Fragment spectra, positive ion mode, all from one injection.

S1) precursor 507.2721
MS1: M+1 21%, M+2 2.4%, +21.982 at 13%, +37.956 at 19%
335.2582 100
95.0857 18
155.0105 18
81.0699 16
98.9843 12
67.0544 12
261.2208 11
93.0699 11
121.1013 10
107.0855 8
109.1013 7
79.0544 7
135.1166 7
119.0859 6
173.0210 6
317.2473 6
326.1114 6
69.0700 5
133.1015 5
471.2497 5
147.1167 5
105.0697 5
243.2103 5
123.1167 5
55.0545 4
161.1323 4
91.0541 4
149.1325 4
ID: Likely the lipid LPG 18:3 (C24H43O9P, [M+H]+). (p = 0.90). Retention time: 5.4 min. Collision energy 30.
Assigned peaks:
- 55.0545 = C4H7+
- 67.0544 = C5H7+
- 69.0700 = C5H9+
- 79.0544 = C6H7+
- 81.0699 = C6H9+
- 93.0699 = C7H9+
- 95.0857 = C7H11+
- 98.9843 = H4O4P+
- 105.0697 = C8H9+
- 107.0855 = C8H11+
- 109.1013 = C8H13+
- 119.0859 = C9H11+
- 121.1013 = C9H13+
- 123.1167 = C9H15+
- 133.1015 = C10H13+
- 135.1166 = C10H15+
- 147.1167 = C11H15+
- 155.0105 = C3H8O5P+
- 173.0210 = C3H10O6P+
- 243.2103 = C18H27+
- 261.2208 = C18H29O+
- 317.2473 = C21H33O2+ (C3H11O7P lost)
- 335.2582 = C21H35O3+ (C3H9O6P lost)
- 471.2497 = C24H40O7P+ (2 H2O lost)

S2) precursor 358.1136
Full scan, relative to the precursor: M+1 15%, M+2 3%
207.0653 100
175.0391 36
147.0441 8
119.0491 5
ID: [M+NH4]+ of C15H16O9; best candidate, uncertain: Sinapoyl malate, COc1cc(C=CC(=O)OC(CC(=O)O)C(=O)O)cc(OC)c1O. Likely class: Cinnamic acids and derivatives. (p = 0.55). Retention time: 5.4 min. Collision energy 30.
Structure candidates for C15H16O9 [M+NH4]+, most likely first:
- Sinapoyl malate, COc1cc(C=CC(=O)OC(CC(=O)O)C(=O)O)cc(OC)c1O, p=55%
- something else, p=45%
Assigned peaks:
- 119.0491 = C8H7O+
- 147.0441 = C9H7O2+
- 175.0391 = C10H7O3+ (C5H13NO6 lost)
- 207.0653 = C11H11O4+ (C4H9NO5 lost)

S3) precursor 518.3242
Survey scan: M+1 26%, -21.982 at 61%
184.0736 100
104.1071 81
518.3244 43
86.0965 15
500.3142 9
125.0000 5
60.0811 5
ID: Tentative composition C24H50NNaO7P+. Likely class: Glycerophospholipids. This ion alone may not settle the call. (p = 0.89). Retention time: 5.4 min. Collision energy 30.
Assigned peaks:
- 60.0811 = C3H10N+
- 86.0965 = C5H12N+
- 104.1071 = C5H14NO+
- 518.3244 = C24H50NNaO7P+ (precursor)

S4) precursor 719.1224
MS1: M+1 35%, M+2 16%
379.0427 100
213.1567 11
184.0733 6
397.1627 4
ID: Ion C30H32KO18+, likely [M+K]+ of C30H32O18; structure open. This ion alone may not settle the call. (p = 0.81). Retention time: 5.4 min. Collision energy 30.
Assigned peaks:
- 379.0427 = C15H16KO9+

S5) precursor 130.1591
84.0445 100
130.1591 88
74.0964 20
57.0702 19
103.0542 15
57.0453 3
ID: Composition C8H20N+; not identified further. The spectrum may be mixed. Retention time: 5.3 min. Collision energy 30.

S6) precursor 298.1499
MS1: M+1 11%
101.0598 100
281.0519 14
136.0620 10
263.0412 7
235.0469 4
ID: Ion C11H24NO8+, likely [M+NH4]+ of C11H20O8; structure open. A better scan would help confirm this. (p = 0.92). Retention time: 5.4 min. Collision energy 30.
Assigned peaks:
- 101.0598 = C5H9O2+ (C6H15NO6 lost)

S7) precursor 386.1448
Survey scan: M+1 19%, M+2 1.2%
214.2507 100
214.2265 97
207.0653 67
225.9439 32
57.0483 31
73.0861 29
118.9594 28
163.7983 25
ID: Composition C17H24NO9+; not identified further. A better scan would help confirm this. Much of the strong signal is not assigned to this ion. Retention time: 5.5 min. Collision energy 30.

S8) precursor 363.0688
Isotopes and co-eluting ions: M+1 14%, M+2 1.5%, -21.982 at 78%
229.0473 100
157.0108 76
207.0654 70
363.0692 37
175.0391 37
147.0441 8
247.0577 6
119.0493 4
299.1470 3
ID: [M+Na]+ of C15H16O9, probably Sinapoyl malate, COc1cc(C=CC(=O)OC(CC(=O)O)C(=O)O)cc(OC)c1O. Likely class: Cinnamic acids and derivatives. (p = 0.83). Retention time: 5.5 min. Collision energy 30.
Structure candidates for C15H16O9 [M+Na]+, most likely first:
- Sinapoyl malate, COc1cc(C=CC(=O)OC(CC(=O)O)C(=O)O)cc(OC)c1O, p=83%
- something else, p=17%
Assigned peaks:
- 119.0493 = C8H7O+
- 147.0441 = C9H7O2+ coumaroyl acylium
- 157.0108 = C4H6NaO5+
- 175.0391 = C10H7O3+ (C5H9NaO6 lost)
- 207.0654 = C11H11O4+ (*C(=O)C=Cc1cc(OC)c(O)c(OC)c1)
- 229.0473 = C11H10NaO4+ (C4H6O5 lost)
- 247.0577 = C11H12NaO5+ (C4H4O4 lost)
- 363.0692 = C15H16NaO9+ (precursor)

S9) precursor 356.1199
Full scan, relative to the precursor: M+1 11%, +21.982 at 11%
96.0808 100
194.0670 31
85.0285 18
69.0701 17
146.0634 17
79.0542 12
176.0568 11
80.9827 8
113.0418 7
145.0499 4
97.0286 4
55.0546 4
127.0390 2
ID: [M+H]+ of C13H25NO6S2, probably 5-Methylthiopentyldesulfoglucosinolate, CSCCCCCC(=NO)SC1OC(CO)C(O)C(O)C1O. Likely class: Organooxygen compounds. (p = 0.70). Retention time: 5.5 min. Collision energy 30.
Structure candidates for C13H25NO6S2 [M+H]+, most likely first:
- 5-Methylthiopentyldesulfoglucosinolate, CSCCCCCC(=NO)SC1OC(CO)C(O)C(O)C1O, p=70%
- C[S+]([O-])CCCCCC(=N)SC1OC(CO)C(O)C(O)C1O, p=4%
- something else, p=26%
Assigned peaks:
- 69.0701 = C5H9+
- 79.0542 = C6H7+
- 85.0285 = C4H5O2+
- 96.0808 = C6H10N+
- 113.0418 = C6H9S+
- 145.0499 = C6H9O4+
- 146.0634 = C6H12NOS+
- 176.0568 = C7H14NS2+ (C6H12O6 lost)
- 194.0670 = C7H16NOS2+ (*SC(CCCCCSC)=NO)

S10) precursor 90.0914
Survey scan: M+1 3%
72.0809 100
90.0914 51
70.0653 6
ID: [M+H]+ of C4H11NO, probably Dimethylethanolamine, CN(C)CCO. Likely class: Organonitrogen compounds. (p = 0.77). Retention time: 5.5 min. Collision energy 30.
Structure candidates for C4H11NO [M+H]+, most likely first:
- Dimethylethanolamine, CN(C)CCO, p=77%
- something else, p=23%
Assigned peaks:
- 72.0809 = C4H10N+ (H2O lost)
- 90.0914 = C4H12NO+ (precursor)

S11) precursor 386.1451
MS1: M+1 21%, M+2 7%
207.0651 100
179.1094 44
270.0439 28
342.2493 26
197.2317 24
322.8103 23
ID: Composition C17H24NO9+; not identified further. A better scan would help confirm this. Much of the strong signal is not assigned to this ion. Retention time: 5.4 min. Collision energy 30.

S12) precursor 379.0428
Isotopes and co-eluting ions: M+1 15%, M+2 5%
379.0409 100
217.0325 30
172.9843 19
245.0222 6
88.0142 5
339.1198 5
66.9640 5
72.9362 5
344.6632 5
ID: Composition C15H16KO9+; not identified further. This ion alone may not settle the call. Retention time: 5.5 min. Collision energy 30.

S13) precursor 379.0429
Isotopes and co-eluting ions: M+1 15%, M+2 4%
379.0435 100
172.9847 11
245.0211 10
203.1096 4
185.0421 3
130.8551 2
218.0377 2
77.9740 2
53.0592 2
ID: [M+K]+ of C15H16O9; best candidate, uncertain: Sinapoyl malate, COc1cc(C=CC(=O)OC(CC(=O)O)C(=O)O)cc(OC)c1O. Likely class: Cinnamic acids and derivatives. This ion alone may not settle the call. (p = 0.52). Retention time: 5.5 min. Collision energy 30.
Assigned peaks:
- 172.9847 = C4H6KO5+
- 245.0211 = C11H10KO4+ (C4H6O5 lost)
- 379.0435 = C15H16KO9+ (precursor)

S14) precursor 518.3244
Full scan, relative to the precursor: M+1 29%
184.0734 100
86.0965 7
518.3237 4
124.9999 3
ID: Ion C26H49NO7P+, likely [M+H]+ of C26H48NO7P; structure open. Likely class: Glycerophospholipids. (p = 0.77). Retention time: 5.3 min. Collision energy 30.
Assigned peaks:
- 86.0965 = C5H12N+
- 184.0734 = C5H15NO4P+
- 518.3237 = C26H49NO7P+ (precursor)

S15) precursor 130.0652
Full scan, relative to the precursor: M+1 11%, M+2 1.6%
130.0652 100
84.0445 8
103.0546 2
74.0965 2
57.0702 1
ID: Tentative composition C9H8N+. May be an in-source fragment. Retention time: 5.3 min. Collision energy 30.

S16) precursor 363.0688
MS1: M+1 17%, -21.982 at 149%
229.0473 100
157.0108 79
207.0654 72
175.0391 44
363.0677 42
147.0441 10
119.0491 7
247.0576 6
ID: [M+Na]+ of C15H16O9, probably Sinapoyl malate, COc1cc(C=CC(=O)OC(CC(=O)O)C(=O)O)cc(OC)c1O. Likely class: Cinnamic acids and derivatives. (p = 0.83). Retention time: 5.5 min. Collision energy 30.
Structure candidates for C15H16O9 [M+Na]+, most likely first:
- Sinapoyl malate, COc1cc(C=CC(=O)OC(CC(=O)O)C(=O)O)cc(OC)c1O, p=83%
- something else, p=17%
Assigned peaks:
- 119.0491 = C8H7O+
- 147.0441 = C9H7O2+ coumaroyl acylium
- 157.0108 = C4H6NaO5+
- 175.0391 = C10H7O3+ (C5H9NaO6 lost)
- 207.0654 = C11H11O4+ (*C(=O)C=Cc1cc(OC)c(O)c(OC)c1)
- 229.0473 = C11H10NaO4+ (C4H6O5 lost)
- 247.0576 = C11H12NaO5+ (C4H4O4 lost)
- 363.0677 = C15H16NaO9+ (precursor)

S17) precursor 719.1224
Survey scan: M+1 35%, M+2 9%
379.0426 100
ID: Ion C30H32KO18+, likely [M+K]+ of C30H32O18; structure open. This ion alone may not settle the call. (p = 0.81). Retention time: 5.5 min. Collision energy 30.
Assigned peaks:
- 379.0426 = C15H16KO9+

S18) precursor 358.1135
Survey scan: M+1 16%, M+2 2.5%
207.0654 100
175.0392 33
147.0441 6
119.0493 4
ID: [M+NH4]+ of C15H16O9; best candidate, uncertain: Sinapoyl malate, COc1cc(C=CC(=O)OC(CC(=O)O)C(=O)O)cc(OC)c1O. Likely class: Cinnamic acids and derivatives. (p = 0.55). Retention time: 5.6 min. Collision energy 30.
Structure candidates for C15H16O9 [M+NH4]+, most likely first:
- Sinapoyl malate, COc1cc(C=CC(=O)OC(CC(=O)O)C(=O)O)cc(OC)c1O, p=55%
- something else, p=45%
Assigned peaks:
- 147.0441 = C9H7O2+
- 175.0392 = C10H7O3+ (C5H13NO6 lost)
- 207.0654 = C11H11O4+ (C4H9NO5 lost)

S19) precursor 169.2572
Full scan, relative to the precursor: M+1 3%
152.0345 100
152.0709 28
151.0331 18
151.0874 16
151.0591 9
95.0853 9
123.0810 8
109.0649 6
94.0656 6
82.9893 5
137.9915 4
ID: No formula scored well. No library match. Retention time: 5.4 min. Collision energy 30.

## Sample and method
Species: Arabidopsis thaliana
Acquired on: Thermo Q Exactive HF hybrid Orbitrap
Method: HILIC amide, positive mode
Material: plant tissue
Study: Arabidopsis Nit1 knockout metabolomics
Repository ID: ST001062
